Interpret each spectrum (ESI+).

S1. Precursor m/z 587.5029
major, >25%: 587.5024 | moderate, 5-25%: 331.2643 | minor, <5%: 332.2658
Tentative composition C36H68NaO4+. A better scan would help confirm this. Eluted at 9.0 min.

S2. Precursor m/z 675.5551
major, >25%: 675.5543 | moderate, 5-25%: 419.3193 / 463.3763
Tentative composition C40H76NaO6+. A better scan would help confirm this. Eluted at 9.2 min.

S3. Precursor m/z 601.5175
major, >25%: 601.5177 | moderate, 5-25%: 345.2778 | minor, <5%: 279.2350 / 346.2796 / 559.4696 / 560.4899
Ion formula C37H70NaO4+; adduct and structure open. This ion alone may not settle the call. Eluted at 9.5 min.

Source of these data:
Instrument: maXis
Material: synthetic acyl ester mixture with fatty acid C16:0
Run type: standard
Method: LC-MS/MS, maXis Q-ToF, positive mode
Dataset: Synthetic mixtures of acyl esters
Accession: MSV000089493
